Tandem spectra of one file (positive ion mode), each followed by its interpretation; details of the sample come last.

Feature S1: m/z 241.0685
(121.065,0.09) "C8H9O+ (CH5NaO5 lost)" | (135.081,0.09) | (153.053,0.22) "C6H10NaO3+ (C3H4O3 lost)" | (163.076,0.07) | (177.092,0.09) | (195.064,0.07) | (195.150,0.08) | (205.086,0.11)
(223.094,0.16) | (241.069,1.00) "precursor"
C9H14NaO6+; most likely C9H14O6 as [M+Na]+. No structure assigned. RT = 2.8 min

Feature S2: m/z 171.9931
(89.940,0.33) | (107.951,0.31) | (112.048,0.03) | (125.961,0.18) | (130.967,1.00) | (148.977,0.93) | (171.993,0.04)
Reads as inorganic or metal-containing ion. RT = 2.7 min

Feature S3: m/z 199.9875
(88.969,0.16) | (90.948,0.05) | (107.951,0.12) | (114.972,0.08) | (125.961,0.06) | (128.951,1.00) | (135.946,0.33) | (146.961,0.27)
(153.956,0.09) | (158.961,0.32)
Reads as inorganic or metal-containing ion. RT = 2.2 min

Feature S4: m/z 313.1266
(109.065,0.02) "C7H9O+" | (174.900,0.03) | (185.042,0.05) "C6H10NaO5+ (C7H12O2 lost)" | (192.911,0.04) | (220.905,0.02) | (248.901,0.08) | (281.065,0.02) | (281.099,0.06) "C12H18NaO6+ (CH4O lost)"
(295.115,0.12) "C13H20NaO6+ (H2O lost)" | (313.126,1.00) "precursor"
Best ion formula, uncertain: C13H22NaO7+. A better scan would help confirm this. RT = 3.0 min

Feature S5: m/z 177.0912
(91.055,0.36) "C7H7+ (C4H6O2 lost)" | (93.070,0.41) "C7H9+ (C4H4O2 lost)" | (117.070,0.34) "C9H9+ (C2H4O2 lost)" | (128.951,1.00) | (131.086,0.47) "C10H11+ (CH2O2 lost)" | (135.945,0.45) | (146.961,0.32) | (149.060,0.42) "C9H9O2+ (C2H4 lost)"
(149.096,0.41) "C10H13O+ (CO lost)" | (177.091,0.42) "precursor"
Composition C11H13O2+; not identified further. RT = 3.0 min

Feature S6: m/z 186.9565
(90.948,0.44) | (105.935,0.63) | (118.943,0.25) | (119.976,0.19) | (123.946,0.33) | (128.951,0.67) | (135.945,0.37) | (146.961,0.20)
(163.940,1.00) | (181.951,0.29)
Reads as inorganic or metal-containing ion. RT = 2.1 min

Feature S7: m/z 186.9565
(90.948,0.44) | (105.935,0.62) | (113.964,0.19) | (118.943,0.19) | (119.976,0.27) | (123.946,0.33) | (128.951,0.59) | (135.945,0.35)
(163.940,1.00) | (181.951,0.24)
Reads as inorganic or metal-containing ion. RT = 2.6 min

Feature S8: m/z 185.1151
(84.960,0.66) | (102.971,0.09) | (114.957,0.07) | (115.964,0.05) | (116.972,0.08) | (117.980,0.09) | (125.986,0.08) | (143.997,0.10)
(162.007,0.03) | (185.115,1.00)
Reads as inorganic or metal-containing ion. A better scan would help confirm this. RT = 2.7 min

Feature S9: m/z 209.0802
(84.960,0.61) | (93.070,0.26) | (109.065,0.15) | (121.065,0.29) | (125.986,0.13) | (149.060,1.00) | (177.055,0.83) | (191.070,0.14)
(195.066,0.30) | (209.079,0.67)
Precursor loses H2O to 191.070, CH4O to 177.055, C2H4O2 to 149.060. By mass alone: 121.065 C8H9O+, 109.065 C7H9O+, 93.070 C7H9+. Formula: undetermined. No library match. RT = 3.1 min

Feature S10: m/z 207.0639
(91.055,0.15) "C7H7+ (C4H4O4 lost)" | (133.065,0.08) "C9H9O+ (C2H2O3 lost)" | (147.044,0.41) "C9H7O2+ (C2H4O2 lost)" | (147.081,0.10) | (161.096,0.07) | (165.054,0.13) "C9H9O3+ (C2H2O lost)" | (175.039,0.32) "C10H7O3+ (CH4O lost)" | (189.053,0.15)
(193.050,0.43) "C10H9O4+ (CH2 lost)" | (207.064,1.00) "precursor"
Best ion formula, uncertain: C11H11O4+. RT = 2.7 min

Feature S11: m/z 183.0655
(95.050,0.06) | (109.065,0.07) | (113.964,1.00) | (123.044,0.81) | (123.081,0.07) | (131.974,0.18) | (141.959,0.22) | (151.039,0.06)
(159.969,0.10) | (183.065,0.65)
C9H11O4+; most likely C9H10O4 as [M+H]+. No structure assigned. Much of the strong signal is not assigned to this ion. RT = 2.8 min

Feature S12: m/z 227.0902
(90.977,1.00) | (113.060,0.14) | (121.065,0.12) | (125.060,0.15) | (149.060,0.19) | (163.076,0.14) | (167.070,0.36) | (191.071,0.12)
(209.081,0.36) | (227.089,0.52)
Precursor loses H2O to 209.081, C2H4O2 to 167.070. By mass alone: 125.060 C7H9O2+, 121.065 C8H9O+, 113.060 C6H9O2+. Formula: undetermined. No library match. RT = 2.9 min

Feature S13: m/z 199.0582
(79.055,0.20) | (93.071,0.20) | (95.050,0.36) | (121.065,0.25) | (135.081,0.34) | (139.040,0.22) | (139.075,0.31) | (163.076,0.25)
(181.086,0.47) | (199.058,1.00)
Formula: undetermined. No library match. RT = 2.6 min

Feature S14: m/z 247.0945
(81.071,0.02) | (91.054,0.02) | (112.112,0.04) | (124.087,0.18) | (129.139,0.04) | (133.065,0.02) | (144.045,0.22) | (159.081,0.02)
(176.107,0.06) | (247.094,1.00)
By mass alone: 124.087 C6H10N3+, 112.112 C7H14N+, 91.054 C7H7+, 81.071 C6H9+. Formula: undetermined. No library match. RT = 3.1 min

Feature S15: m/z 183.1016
(99.045,0.21) "C5H7O2+ (C5H8O lost)" | (109.065,0.37) "C7H9O+ (C3H6O2 lost)" | (113.964,1.00) | (123.044,0.14) "C7H7O2+ (C3H8O lost)" | (123.081,0.17) "C8H11O+ (C2H4O2 lost)" | (125.060,0.15) "C7H9O2+ (C3H6O lost)" | (131.974,0.17) | (141.959,0.20)
(165.091,0.13) "C10H13O2+ (H2O lost)" | (183.101,0.12) "precursor"
C10H15O3+; most likely C10H14O3 as [M+H]+. No structure assigned. RT = 2.8 min

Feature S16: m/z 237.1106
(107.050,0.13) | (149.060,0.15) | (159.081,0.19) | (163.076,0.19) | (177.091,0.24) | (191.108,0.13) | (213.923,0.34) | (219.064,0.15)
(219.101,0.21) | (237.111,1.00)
Precursor loses H2O to 219.101. Formula: undetermined. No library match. RT = 3.1 min

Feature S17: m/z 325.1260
(87.045,0.04) "C4H7O2+" | (115.039,0.05) "C5H7O3+" | (155.032,0.10) "C5H8NaO4+ (C9H14O3 lost)" | (193.048,0.03) "C8H10NaO4+ (C6H12O3 lost)" | (293.066,0.03) | (293.100,0.05) "C13H18NaO6+ (CH4O lost)" | (307.084,0.04) | (307.116,0.12) "C14H20NaO6+ (H2O lost)"
(307.152,0.12) | (325.126,1.00) "precursor"
Best ion formula, uncertain: C14H22NaO7+. RT = 3.0 min

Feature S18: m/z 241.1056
(107.050,0.09) "C7H7O+ (C3H11NaO4 lost)" | (109.065,0.10) "C7H9O+ (C3H9NaO4 lost)" | (121.065,0.14) "C8H9O+ (C2H9NaO4 lost)" | (135.081,0.10) "C9H11O+ (CH7NaO4 lost)" | (163.075,0.11) "C10H11O2+ (H7NaO3 lost)" | (177.091,0.12) | (205.086,0.15) | (223.060,0.11)
(223.095,0.19) "C10H16NaO4+ (H2O lost)" | (241.105,1.00) "precursor"
Best ion formula, uncertain: C10H18NaO5+. This ion alone may not settle the call. RT = 2.8 min

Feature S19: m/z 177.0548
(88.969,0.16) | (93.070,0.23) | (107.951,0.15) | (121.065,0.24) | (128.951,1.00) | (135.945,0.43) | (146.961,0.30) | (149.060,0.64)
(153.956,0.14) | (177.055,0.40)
Best ion formula, uncertain: C10H9O3+. Much of the strong signal is not assigned to this ion. RT = 2.8 min

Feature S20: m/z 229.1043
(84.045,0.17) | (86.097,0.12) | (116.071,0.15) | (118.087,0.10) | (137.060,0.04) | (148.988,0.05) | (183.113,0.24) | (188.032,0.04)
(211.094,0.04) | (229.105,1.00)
Precursor loses H2O to 211.094. Formula: undetermined. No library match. RT = 2.4 min

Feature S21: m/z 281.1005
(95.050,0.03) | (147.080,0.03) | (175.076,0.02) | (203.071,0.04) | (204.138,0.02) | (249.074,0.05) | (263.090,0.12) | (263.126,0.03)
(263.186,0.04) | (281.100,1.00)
Precursor loses H2O to 263.090. By mass alone: 95.050 C6H7O+. Formula: undetermined. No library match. RT = 3.1 min

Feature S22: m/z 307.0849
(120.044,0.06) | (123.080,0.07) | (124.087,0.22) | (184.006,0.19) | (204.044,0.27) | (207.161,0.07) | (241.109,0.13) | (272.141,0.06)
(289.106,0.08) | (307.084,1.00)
By mass alone: 124.087 C6H10N3+. Formula: undetermined. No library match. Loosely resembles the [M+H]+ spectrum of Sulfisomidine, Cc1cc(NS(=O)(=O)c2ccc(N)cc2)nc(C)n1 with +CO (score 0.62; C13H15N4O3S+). RT = 3.1 min

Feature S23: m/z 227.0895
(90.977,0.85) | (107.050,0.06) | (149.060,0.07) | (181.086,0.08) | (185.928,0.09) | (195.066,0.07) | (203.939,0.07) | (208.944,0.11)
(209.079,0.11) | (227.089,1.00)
Best ion formula, uncertain: C9H16NaO5+. RT = 2.5 min

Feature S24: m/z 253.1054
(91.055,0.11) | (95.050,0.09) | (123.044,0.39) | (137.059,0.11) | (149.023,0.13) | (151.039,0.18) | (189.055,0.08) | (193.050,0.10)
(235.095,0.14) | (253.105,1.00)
Precursor loses H2O to 235.095. Candidate ion formulas, none certain: C7H18N4O4P+ (100% of fragment height). If right, neutral C7H17N4O4P, [M+H]+. If C7H18N4O4P+: fragment formulas: 235.095 C7H16N4O3P+, 193.050 C4H10N4O3P+. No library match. RT = 2.9 min

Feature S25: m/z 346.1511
(112.087,0.13) "C5H10N3+" | (114.103,0.04) | (116.071,0.04) | (144.045,1.00) "C9H6NO+" | (158.093,0.33) "C6H12N3O2+ (C10H8N2O2 lost)" | (175.119,0.10) "C6H15N4O2+ (C10H5NO2 lost)" | (201.098,0.02) | (286.118,0.10) "C15H16N3O3+ (CH4N2O lost)"
(329.125,0.06) "C16H17N4O4+ (NH3 lost)" | (346.151,0.81) "precursor"
C16H20N5O4+; most likely C16H19N5O4 as [M+H]+. No structure assigned. Likely class: Carboxylic acids and derivatives. RT = 3.0 min.
Ranked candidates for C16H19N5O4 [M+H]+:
N=C(N)NCCCC(NC(=O)C(=O)c1c[nH]c2ccccc12)C(=O)O (0.25)
N=C(N)NCCCC(NC(=O)CC1=c2ccccc2=NC1=O)C(=O)O (in silico) (0.04)
none of these (0.71)

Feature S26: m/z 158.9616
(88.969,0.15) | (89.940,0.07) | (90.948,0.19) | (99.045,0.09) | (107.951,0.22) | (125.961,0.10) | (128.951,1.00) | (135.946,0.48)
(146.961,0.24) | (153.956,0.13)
Reads as inorganic or metal-containing ion. RT = 2.7 min

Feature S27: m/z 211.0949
(95.050,0.23) "C6H7O+ (C3H9NaO3 lost)" | (99.045,0.41) "C5H7O2+ (C4H9NaO2 lost)" | (109.065,0.21) "C7H9O+ (C2H7NaO3 lost)" | (119.086,0.29) "C9H11+ (H5NaO4 lost)" | (123.081,0.18) "C8H11O+ (CH5NaO3 lost)" | (147.081,0.64) | (151.075,0.21) "C9H11O2+ (H5NaO2 lost)" | (165.092,0.16)
(193.085,0.28) | (211.094,1.00) "precursor"
Best ion formula, uncertain: C9H16NaO4+. This spectrum alone may not be enough to confirm it. RT = 3.0 min.
Ranked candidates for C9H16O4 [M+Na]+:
Azelaic acid, O=C(O)CCCCCCCC(=O)O (0.19)
Eucommiol, OCCC1C(CO)=C(CO)CC1O (0.03)
none of these (0.78)

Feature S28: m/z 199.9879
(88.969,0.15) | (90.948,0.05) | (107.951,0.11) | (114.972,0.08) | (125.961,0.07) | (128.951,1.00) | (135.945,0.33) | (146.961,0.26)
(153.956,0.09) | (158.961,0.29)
Reads as inorganic or metal-containing ion. RT = 2.9 min

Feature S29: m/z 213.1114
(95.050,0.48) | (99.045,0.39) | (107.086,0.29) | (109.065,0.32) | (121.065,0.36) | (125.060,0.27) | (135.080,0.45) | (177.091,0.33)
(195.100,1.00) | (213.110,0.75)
Precursor loses H2O to 195.100, 2 H2O to 177.091. By mass alone: 125.060 C7H9O2+, 121.065 C8H9O+, 109.065 C7H9O+, 107.086 C8H11+, 99.045 C5H7O2+, 95.050 C6H7O+. Formula: undetermined. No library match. RT = 3.0 min

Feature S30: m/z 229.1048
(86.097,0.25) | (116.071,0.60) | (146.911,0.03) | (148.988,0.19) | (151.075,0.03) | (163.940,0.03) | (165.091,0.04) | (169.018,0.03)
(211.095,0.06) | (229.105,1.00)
Precursor loses H2O to 211.095. By mass alone: 86.097 C5H12N+. Formula: undetermined. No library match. RT = 2.0 min

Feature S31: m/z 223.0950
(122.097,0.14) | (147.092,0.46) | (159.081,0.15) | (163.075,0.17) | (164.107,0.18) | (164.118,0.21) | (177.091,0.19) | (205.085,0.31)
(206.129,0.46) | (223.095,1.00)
Best ion formula, uncertain: C10H16NaO4+. A better scan would help confirm this. RT = 2.9 min

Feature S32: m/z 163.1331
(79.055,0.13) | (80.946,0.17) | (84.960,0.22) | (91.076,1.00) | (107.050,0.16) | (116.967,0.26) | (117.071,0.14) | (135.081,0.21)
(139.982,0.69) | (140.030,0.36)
C8H19O3+; most likely C8H18O3 as [M+H]+. No structure assigned. Much of the strong signal is not assigned to this ion. RT = 2.8 min

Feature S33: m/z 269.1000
(165.055,0.07) "C9H9O3+ (C2H9NaO3 lost)" | (177.055,0.06) "C10H9O3+ (CH9NaO3 lost)" | (191.070,0.07) "C11H11O3+ (H7NaO3 lost)" | (205.087,0.08) | (233.083,0.05) | (237.074,0.11) "C10H14NaO5+ (CH4O lost)" | (237.171,0.08) | (251.090,0.10) "C11H16NaO5+ (H2O lost)"
(251.187,0.09) | (269.100,1.00) "precursor"
Best ion formula, uncertain: C11H18NaO6+. RT = 3.0 min

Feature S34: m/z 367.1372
(95.050,0.23) "C6H7O+" | (107.050,0.16) "C7H7O+" | (109.065,0.22) "C7H9O+" | (125.024,0.41) "C6H5O3+" | (309.167,0.18) | (331.117,0.29) "C18H19O6+ (2 H2O lost)" | (349.129,0.42) "C18H21O7+ (H2O lost)" | (349.164,0.19)
(349.201,0.19) | (367.137,1.00) "precursor"
C18H23O8+; most likely C18H22O8 as [M+H]+. No structure assigned. A better scan would help confirm this. RT = 3.1 min.
Ranked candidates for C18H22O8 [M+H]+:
CC(O)C1OC(=O)CC2=C1C(O)C1OC(=O)C3(C)C(O)C4OC4C2(C)C13 (0.08)
CC(O)c1oc(=O)cc2c1CC1OC(=O)C3(C)C(O)C(O)C(O)C2(C)C13 (in silico) (0.03)
none of these (0.89)

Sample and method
Organism or sample type: Stachytarpheta cayennensis
Acquired on: Q Exactive
Sample metadata: latitude and longitude as deposited: 21.64 N, 158.07 W; method: C18 reverse phase, positive mode, Q Exactive; material: plant; extract: methanol-water (4:1)
Project: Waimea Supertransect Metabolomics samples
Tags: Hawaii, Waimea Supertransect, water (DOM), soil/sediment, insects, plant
